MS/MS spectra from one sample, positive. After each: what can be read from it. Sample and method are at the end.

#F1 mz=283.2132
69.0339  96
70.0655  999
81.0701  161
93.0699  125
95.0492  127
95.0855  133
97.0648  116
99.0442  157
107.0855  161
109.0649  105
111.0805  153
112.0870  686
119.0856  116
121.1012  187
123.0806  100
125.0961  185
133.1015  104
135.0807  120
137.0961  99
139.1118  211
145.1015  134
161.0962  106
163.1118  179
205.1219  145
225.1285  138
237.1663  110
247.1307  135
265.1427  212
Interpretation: Candidate ion formulas, none certain: C14H27N4O2+ 0.19. Fragments with one fitting formula: 119.0856 C9H11+, 112.0870 C5H10N3+, 107.0855 C8H11+, 95.0855 C7H11+, 93.0699 C7H9+, 81.0701 C6H9+, 70.0655 C4H8N+, 69.0339 C4H5O+. Elutes at 3.0 min.

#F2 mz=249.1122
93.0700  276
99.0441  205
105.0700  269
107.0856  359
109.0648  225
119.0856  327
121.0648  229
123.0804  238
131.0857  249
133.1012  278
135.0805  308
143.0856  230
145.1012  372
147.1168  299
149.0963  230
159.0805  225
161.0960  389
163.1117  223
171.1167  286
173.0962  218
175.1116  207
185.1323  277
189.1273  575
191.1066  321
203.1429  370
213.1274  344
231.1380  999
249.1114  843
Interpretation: Ion formula C14H17O4+; adduct and structure open. Another ion of the same compound would help confirm this. Estimated probability 0.98. Elutes at 3.0 min.
Annotated peaks: 249.1114 C14H17O4+ precursor; 191.1066 C12H15O2+ (C2H2O2 lost); 175.1116 C12H15O+ (C2H2O3 lost); 173.0962 C12H13O+ (C2H4O3 lost); 171.1167 C13H15+ (CH2O4 lost); 163.1117 C11H15O+ (C3H2O3 lost); 161.0960 C11H13O+ (C3H4O3 lost); 159.0805 C11H11O+ (C3H6O3 lost); 149.0963 C10H13O+ (C4H4O3 lost); 143.0856 C11H11+ (C3H6O4 lost); 135.0805 C9H11O+ (C5H6O3 lost); 123.0804 C8H11O+ (C6H6O3 lost); 121.0648 C8H9O+ (C6H8O3 lost); 119.0856 C9H11+ (C5H6O4 lost); 109.0648 C7H9O+ (C7H8O3 lost); 107.0856 C8H11+ (C6H6O4 lost); 105.0700 C8H9+ (C6H8O4 lost); 99.0441 C5H7O2+ (C9H10O2 lost); 93.0700 C7H9+ (C7H8O4 lost)

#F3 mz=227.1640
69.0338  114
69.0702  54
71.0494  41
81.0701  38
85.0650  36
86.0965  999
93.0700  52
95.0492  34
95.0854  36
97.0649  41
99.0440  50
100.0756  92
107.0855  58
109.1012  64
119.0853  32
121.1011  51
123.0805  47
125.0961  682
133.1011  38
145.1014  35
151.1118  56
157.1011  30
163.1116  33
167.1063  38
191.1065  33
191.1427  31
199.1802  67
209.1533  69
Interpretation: Fragments with one fitting formula: 151.1118 C10H15O+, 125.0961 C8H13O+, 109.1012 C8H13+, 107.0855 C8H11+, 93.0700 C7H9+, 69.0702 C5H9+, 69.0338 C4H5O+. Elutes at 3.1 min.

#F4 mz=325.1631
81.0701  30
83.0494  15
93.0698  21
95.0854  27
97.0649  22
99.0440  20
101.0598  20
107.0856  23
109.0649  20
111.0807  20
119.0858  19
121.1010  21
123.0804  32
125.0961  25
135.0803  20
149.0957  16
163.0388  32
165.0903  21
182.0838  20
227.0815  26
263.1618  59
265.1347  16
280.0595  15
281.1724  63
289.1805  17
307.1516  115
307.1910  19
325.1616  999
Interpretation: Ion formula probably C15H26NaO6+. Another ion of the same compound would help confirm this. Estimated probability 0.61. Elutes at 3.1 min.
Annotated peaks: 325.1616 C15H26NaO6+ precursor; 307.1516 C15H24NaO5+ (H2O lost); 281.1724 C14H26NaO4+ (CO2 lost); 263.1618 C14H24NaO3+ (CH2O3 lost); 165.0903 C10H13O2+ (C5H13NaO4 lost); 163.0388 C9H7O3+ (C6H19NaO3 lost); 149.0957 C10H13O+ (C5H13NaO5 lost); 135.0803 C9H11O+ (C6H15NaO5 lost); 125.0961 C8H13O+; 123.0804 C8H11O+; 119.0858 C9H11+; 111.0807 C7H11O+; 109.0649 C7H9O+; 107.0856 C8H11+; 101.0598 C5H9O2+; 99.0440 C5H7O2+; 97.0649 C6H9O+; 95.0854 C7H11+; 93.0698 C7H9+; 83.0494 C5H7O+; 81.0701 C6H9+

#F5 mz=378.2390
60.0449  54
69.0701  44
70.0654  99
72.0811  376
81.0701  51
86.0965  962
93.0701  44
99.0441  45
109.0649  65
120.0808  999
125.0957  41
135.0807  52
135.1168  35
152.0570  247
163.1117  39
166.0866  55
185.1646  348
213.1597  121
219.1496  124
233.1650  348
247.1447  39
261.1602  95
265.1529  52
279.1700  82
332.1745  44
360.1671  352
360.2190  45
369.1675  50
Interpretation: [M+H]+ of C20H31N3O4; a weak lead is Val-Ile-Phe, CCC(C)C(NC(=O)C(N)C(C)C)C(=O)NC(Cc1ccccc1)C(=O)O or something close to it. Class: Polypeptides. Estimated probability 0.52. Elutes at 3.1 min.
Possible structures for C20H31N3O4 [M+H]+ (probability): Val-Leu-Phe, CC(C)CC(NC(=O)C(N)C(C)C)C(=O)NC(Cc1ccccc1)C(=O)O: 19%; Val-Ile-Phe, CCC(C)C(NC(=O)C(N)C(C)C)C(=O)NC(Cc1ccccc1)C(=O)O: 8%; none of these: 73%
Annotated peaks: 279.1700 C15H23N2O3+ (C5H9NO lost); 261.1602 C15H21N2O2+ (C5H11NO2 lost); 233.1650 C14H21N2O+ (C6H11NO3 lost); 219.1496 C13H19N2O+ (C7H13NO3 lost); 213.1597 C11H21N2O2+ (C9H11NO2 lost); 185.1646 C10H21N2O+ (C10H11NO3 lost); 166.0866 C9H12NO2+; 135.0807 C9H11O+; 125.0957 C8H13O+; 120.0808 C8H10N+; 109.0649 C7H9O+; 99.0441 C5H7O2+; 93.0701 C7H9+; 86.0965 C5H12N+; 81.0701 C6H9+; 72.0811 C4H10N+; 70.0654 C4H8N+; 69.0701 C5H9+; 60.0449 C2H6NO+

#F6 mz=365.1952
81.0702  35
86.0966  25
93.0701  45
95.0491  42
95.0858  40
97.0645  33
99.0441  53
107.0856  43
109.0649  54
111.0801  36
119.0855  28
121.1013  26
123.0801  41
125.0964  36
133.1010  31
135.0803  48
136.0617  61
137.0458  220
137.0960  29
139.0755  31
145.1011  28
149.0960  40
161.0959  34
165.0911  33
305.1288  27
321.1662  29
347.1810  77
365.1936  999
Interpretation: Fragments with one fitting formula: 165.0911 C10H13O2+, 149.0960 C10H13O+, 139.0755 C8H11O2+, 137.0960 C9H13O+, 137.0458 C5H5N4O+, 136.0617 C5H6N5+, 135.0803 C9H11O+, 125.0964 C8H13O+, 123.0801 C8H11O+, 119.0855 C9H11+, 111.0801 C7H11O+, 109.0649 C7H9O+, 107.0856 C8H11+, 99.0441 C5H7O2+, 97.0645 C6H9O+, 95.0858 C7H11+, 95.0491 C6H7O+, 93.0701 C7H9+, 86.0966 C5H12N+, 81.0702 C6H9+. Elutes at 3.2 min.

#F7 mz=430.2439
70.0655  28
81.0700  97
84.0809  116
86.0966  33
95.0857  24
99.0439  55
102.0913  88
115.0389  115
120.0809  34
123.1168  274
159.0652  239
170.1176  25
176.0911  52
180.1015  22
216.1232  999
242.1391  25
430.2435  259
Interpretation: [M+H]+ of C21H35NO8, probably COC(=O)CCC(=O)OCCN1C(C)(C)CC(OC(=O)CCC(=O)OC)CC1(C)C. Class: Carboxylic acids and derivatives. Estimated probability 0.76. Elutes at 3.2 min.
Possible structures for C21H35NO8 [M+H]+ (probability): COC(=O)CCC(=O)OCCN1C(C)(C)CC(OC(=O)CCC(=O)OC)CC1(C)C: 76%; none of these: 24%
Annotated peaks: 430.2435 C21H36NO8+ precursor; 216.1232 C10H18NO4+; 176.0911 C7H14NO4+; 159.0652 C7H11O4+; 115.0389 C5H7O3+; 102.0913 C5H12NO+; 99.0439 C5H7O2+; 84.0809 C5H10N+ tetrahydropyridinium (piperidine type); 81.0700 C6H9+

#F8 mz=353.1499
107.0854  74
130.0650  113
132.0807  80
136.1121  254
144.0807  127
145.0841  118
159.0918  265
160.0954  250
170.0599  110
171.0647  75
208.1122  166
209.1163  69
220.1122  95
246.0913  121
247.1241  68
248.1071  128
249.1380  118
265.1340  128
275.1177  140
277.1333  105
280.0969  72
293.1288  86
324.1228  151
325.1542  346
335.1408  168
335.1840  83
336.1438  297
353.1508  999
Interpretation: Ion formula probably C20H21N2O4+. Estimated probability 0.70. Elutes at 3.2 min.
Annotated peaks: 353.1508 C20H21N2O4+ precursor; 325.1542 C19H21N2O3+ (CO lost); 324.1228 C19H18NO4+ (CH3N lost); 293.1288 C18H17N2O2+ (C2H4O2 lost); 280.0969 C17H14NO3+ (C3H7NO lost); 277.1333 C18H17N2O+ (C2H4O3 lost); 275.1177 C18H15N2O+ (C2H6O3 lost); 265.1340 C17H17N2O+ (C3H4O3 lost); 249.1380 C17H17N2+ (C3H4O4 lost); 248.1071 C17H14NO+ (C3H7NO3 lost); 246.0913 C17H12NO+ (C3H9NO3 lost); 220.1122 C16H14N+ (C4H7NO4 lost); 208.1122 C15H14N+ (C5H7NO4 lost); 171.0647 C8H11O4+ (C12H10N2 lost); 170.0599 C11H8NO+ (C9H13NO3 lost); 159.0918 C10H11N2+ (C10H10O4 lost); 144.0807 C10H10N+; 136.1121 C9H14N+; 132.0807 C9H10N+; 130.0650 C9H8N+; 107.0854 C8H11+

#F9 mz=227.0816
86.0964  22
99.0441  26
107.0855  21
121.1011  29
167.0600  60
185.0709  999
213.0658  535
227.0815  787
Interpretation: [M+H]+ of C13H10N2O2; best candidate, uncertain: methyl 9H-pyrido[3,4-b]indole-3-carboxylate, COC(=O)c1cc2c(cn1)[nH]c1ccccc12. Estimated probability 0.62. Elutes at 3.3 min.
Possible structures for C13H10N2O2 [M+H]+ (probability): methyl 9H-pyrido[3,4-b]indole-3-carboxylate, COC(=O)c1cc2c(cn1)[nH]c1ccccc12: 62%; COC(=O)c1nccc2c1[nH]c1ccccc12: 12%; none of these: 26%
Annotated peaks: 227.0815 C13H11N2O2+ precursor; 213.0658 C12H9N2O2+ (CH2 lost); 185.0709 C11H9N2O+ (C2H2O lost); 167.0600 C11H7N2+ (C2H4O2 lost)

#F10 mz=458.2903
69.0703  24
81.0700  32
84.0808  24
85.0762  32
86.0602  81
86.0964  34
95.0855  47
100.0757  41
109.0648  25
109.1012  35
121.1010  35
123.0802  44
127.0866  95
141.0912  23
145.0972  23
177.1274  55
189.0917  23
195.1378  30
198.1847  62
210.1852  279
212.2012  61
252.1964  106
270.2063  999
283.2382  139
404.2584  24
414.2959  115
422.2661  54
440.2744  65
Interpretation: Ion formula probably C27H40NO5+. Estimated probability 0.86. Elutes at 3.4 min.
Annotated peaks: 270.2063 C15H28NO3+ (C12H12O2 lost); 252.1964 C15H26NO2+; 212.2012 C13H26NO+; 210.1852 C13H24NO+; 198.1847 C12H24NO+; 177.1274 C12H17O+; 123.0802 C8H11O+; 100.0757 C5H10NO+; 95.0855 C7H11+; 86.0602 C4H8NO+

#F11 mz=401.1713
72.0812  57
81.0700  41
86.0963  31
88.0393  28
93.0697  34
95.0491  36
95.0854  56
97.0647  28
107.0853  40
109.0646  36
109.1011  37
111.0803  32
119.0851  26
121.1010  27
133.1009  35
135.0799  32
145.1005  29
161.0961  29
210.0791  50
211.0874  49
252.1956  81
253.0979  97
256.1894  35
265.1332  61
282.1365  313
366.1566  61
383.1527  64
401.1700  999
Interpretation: Ion formula probably C21H25N2O6+. A better scan would help confirm this. Estimated probability 0.61. Elutes at 3.4 min.
Annotated peaks: 401.1700 C21H25N2O6+ precursor; 366.1566 C21H22N2O4+•; 282.1365 C17H18N2O2+•; 265.1332 C17H17N2O+ (C4H8O5 lost); 253.0979 C15H13N2O2+ (C6H12O4 lost); 211.0874 C13H11N2O+ (C8H14O5 lost); 210.0791 C13H10N2O+•; 161.0961 C11H13O+; 135.0799 C9H11O+; 119.0851 C9H11+; 111.0803 C7H11O+; 109.1011 C8H13+; 109.0646 C7H9O+; 107.0853 C8H11+; 97.0647 C6H9O+; 95.0854 C7H11+; 95.0491 C6H7O+; 93.0697 C7H9+; 88.0393 C3H6NO2+; 86.0963 C5H12N+; 81.0700 C6H9+; 72.0812 C4H10N+

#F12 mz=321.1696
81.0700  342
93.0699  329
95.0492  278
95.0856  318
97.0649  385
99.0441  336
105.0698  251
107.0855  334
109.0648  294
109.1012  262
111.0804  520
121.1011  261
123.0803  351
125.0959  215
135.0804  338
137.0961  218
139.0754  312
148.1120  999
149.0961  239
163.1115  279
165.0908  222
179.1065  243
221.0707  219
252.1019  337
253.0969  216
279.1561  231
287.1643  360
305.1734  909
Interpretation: Ion formula probably C18H25O5+. Estimated probability 0.55. Elutes at 3.4 min.
Annotated peaks: 179.1065 C11H15O2+ (C7H10O3 lost); 165.0908 C10H13O2+ (C8H12O3 lost); 163.1115 C11H15O+ (C7H10O4 lost); 149.0961 C10H13O+ (C8H12O4 lost); 139.0754 C8H11O2+ (C10H14O3 lost); 137.0961 C9H13O+ (C9H12O4 lost); 135.0804 C9H11O+ (C9H14O4 lost); 125.0959 C8H13O+ (C10H12O4 lost); 123.0803 C8H11O+ (C10H14O4 lost); 111.0804 C7H11O+; 109.1012 C8H13+; 109.0648 C7H9O+; 107.0855 C8H11+; 105.0698 C8H9+; 99.0441 C5H7O2+; 97.0649 C6H9O+; 95.0856 C7H11+; 95.0492 C6H7O+; 93.0699 C7H9+; 81.0700 C6H9+

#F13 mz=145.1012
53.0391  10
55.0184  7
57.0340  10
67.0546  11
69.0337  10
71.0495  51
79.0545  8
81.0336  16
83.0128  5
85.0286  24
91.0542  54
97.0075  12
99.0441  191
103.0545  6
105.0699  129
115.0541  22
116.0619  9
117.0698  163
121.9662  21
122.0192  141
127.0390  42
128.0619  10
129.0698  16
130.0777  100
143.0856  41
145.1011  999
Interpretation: Ion formula probably C11H13+. Elutes at 3.4 min.

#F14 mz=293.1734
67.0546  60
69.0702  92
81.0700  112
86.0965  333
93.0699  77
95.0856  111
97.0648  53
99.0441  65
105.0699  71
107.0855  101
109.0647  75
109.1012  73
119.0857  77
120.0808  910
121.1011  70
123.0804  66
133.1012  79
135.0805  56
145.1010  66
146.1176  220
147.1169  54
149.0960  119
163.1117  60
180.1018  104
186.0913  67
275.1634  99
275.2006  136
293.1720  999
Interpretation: Precursor loses H2O to 275.1634. Fragments with one fitting formula: 163.1117 C11H15O+, 149.0960 C10H13O+, 146.1176 C7H16NO2+, 135.0805 C9H11O+, 123.0804 C8H11O+, 120.0808 C8H10N+, 119.0857 C9H11+, 109.1012 C8H13+, 109.0647 C7H9O+, 107.0855 C8H11+, 105.0699 C8H9+, 99.0441 C5H7O2+, 97.0648 C6H9O+, 95.0856 C7H11+, 93.0699 C7H9+, 86.0965 C5H12N+, 81.0700 C6H9+, 69.0702 C5H9+, 67.0546 C5H7+. Elutes at 3.4 min.

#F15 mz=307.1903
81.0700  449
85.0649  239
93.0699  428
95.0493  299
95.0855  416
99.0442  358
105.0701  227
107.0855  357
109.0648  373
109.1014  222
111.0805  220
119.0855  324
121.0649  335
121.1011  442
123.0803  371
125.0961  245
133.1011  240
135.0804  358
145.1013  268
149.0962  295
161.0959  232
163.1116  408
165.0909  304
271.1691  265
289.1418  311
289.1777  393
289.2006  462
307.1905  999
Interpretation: Ion formula C18H27O4+; adduct and structure open. Estimated probability 0.99. Elutes at 3.4 min.
Annotated peaks: 307.1905 C18H27O4+ precursor; 271.1691 C18H23O2+ (2 H2O lost); 165.0909 C10H13O2+ (C8H14O2 lost); 163.1116 C11H15O+ (C7H12O3 lost); 161.0959 C11H13O+ (C7H14O3 lost); 149.0962 C10H13O+ (C8H14O3 lost); 135.0804 C9H11O+ (C9H16O3 lost); 125.0961 C8H13O+ (C10H14O3 lost); 123.0803 C8H11O+ (C10H16O3 lost); 121.0649 C8H9O+ (C10H18O3 lost); 119.0855 C9H11+ (C9H16O4 lost); 111.0805 C7H11O+ (C11H16O3 lost); 109.1014 C8H13+ (C10H14O4 lost); 109.0648 C7H9O+ (C11H18O3 lost); 107.0855 C8H11+; 105.0701 C8H9+; 99.0442 C5H7O2+; 95.0855 C7H11+; 95.0493 C6H7O+; 93.0699 C7H9+; 85.0649 C5H9O+; 81.0700 C6H9+

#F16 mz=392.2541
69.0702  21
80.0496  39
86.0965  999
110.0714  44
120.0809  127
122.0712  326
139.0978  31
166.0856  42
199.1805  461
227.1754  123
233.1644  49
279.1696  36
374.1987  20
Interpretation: [M+H]+ of C21H33N3O4; a weak lead is Leu-Leu-Phe, CC(C)CC(N)C(=O)NC(CC(C)C)C(=O)NC(Cc1ccccc1)C(=O)O or something close to it. Class: Polypeptides. Estimated probability 0.52. Elutes at 3.4 min.
Possible structures for C21H33N3O4 [M+H]+ (probability): Leu-Leu-Phe, CC(C)CC(N)C(=O)NC(CC(C)C)C(=O)NC(Cc1ccccc1)C(=O)O: 21%; Ile-Leu-Phe, CCC(C)C(N)C(=O)NC(CC(C)C)C(=O)NC(Cc1ccccc1)C(=O)O: 5%; Leu-Ile-Phe, CCC(C)C(NC(=O)C(N)CC(C)C)C(=O)NC(Cc1ccccc1)C(=O)O: 5%; Ile-Ile-Phe, CCC(C)C(N)C(=O)NC(C(=O)NC(Cc1ccccc1)C(=O)O)C(C)CC: 4%; none of these: 65%
Annotated peaks: 233.1644 C14H21N2O+ (C7H13NO3 lost); 227.1754 C12H23N2O2+ (C9H11NO2 lost); 199.1805 C11H23N2O+ (C10H11NO3 lost); 166.0856 C9H12NO2+; 122.0712 C6H8N3+; 120.0809 C8H10N+; 110.0714 C5H8N3+; 86.0965 C5H12N+

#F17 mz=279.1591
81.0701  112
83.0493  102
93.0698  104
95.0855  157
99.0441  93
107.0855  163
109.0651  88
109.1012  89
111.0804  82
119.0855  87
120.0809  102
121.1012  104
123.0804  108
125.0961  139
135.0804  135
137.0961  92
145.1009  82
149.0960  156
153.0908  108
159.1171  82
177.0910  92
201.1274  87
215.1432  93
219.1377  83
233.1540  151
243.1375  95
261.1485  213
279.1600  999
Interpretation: Precursor loses H2O to 261.1485, 2 H2O to 243.1375, CH2O2 to 233.1540, CH2O2 + H2O to 215.1432. Fragments with one fitting formula: 149.0960 C10H13O+, 137.0961 C9H13O+, 135.0804 C9H11O+, 125.0961 C8H13O+, 123.0804 C8H11O+, 120.0809 C8H10N+, 119.0855 C9H11+, 111.0804 C7H11O+, 109.1012 C8H13+, 109.0651 C7H9O+, 107.0855 C8H11+, 99.0441 C5H7O2+, 95.0855 C7H11+, 93.0698 C7H9+, 83.0493 C5H7O+, 81.0701 C6H9+. Elutes at 3.4 min.

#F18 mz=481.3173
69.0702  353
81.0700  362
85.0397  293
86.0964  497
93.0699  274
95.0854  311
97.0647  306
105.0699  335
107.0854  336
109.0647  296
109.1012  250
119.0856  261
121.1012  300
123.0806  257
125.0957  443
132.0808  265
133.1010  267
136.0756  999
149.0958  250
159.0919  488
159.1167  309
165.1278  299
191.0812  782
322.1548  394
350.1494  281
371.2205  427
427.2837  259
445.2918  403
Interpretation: Candidate ion formulas, none certain: C28H41N4O3+ 0.19. Fragments with one fitting formula: 165.1278 C11H17O+, 159.0919 C10H11N2+, 149.0958 C10H13O+, 136.0756 C8H10NO+, 132.0808 C9H10N+, 125.0957 C8H13O+, 123.0806 C8H11O+, 119.0856 C9H11+, 109.1012 C8H13+, 109.0647 C7H9O+, 107.0854 C8H11+, 105.0699 C8H9+, 97.0647 C6H9O+, 95.0854 C7H11+, 93.0699 C7H9+, 86.0964 C5H12N+, 85.0397 C3H5N2O+, 81.0700 C6H9+, 69.0702 C5H9+. Elutes at 3.4 min.

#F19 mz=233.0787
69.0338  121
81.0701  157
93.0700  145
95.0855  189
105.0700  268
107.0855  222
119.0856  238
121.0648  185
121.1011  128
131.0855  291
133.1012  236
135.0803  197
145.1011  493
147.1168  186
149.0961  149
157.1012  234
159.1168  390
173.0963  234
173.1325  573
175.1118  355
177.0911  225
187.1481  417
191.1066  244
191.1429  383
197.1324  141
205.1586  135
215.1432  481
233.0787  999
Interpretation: Fragments with one fitting formula: 149.0961 C10H13O+, 135.0803 C9H11O+, 121.0648 C8H9O+, 119.0856 C9H11+, 107.0855 C8H11+, 105.0700 C8H9+, 95.0855 C7H11+, 93.0700 C7H9+, 81.0701 C6H9+, 69.0338 C4H5O+. Elutes at 3.5 min.

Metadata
Source given for the study: environmental samples
MS platform: Q Exactive
Study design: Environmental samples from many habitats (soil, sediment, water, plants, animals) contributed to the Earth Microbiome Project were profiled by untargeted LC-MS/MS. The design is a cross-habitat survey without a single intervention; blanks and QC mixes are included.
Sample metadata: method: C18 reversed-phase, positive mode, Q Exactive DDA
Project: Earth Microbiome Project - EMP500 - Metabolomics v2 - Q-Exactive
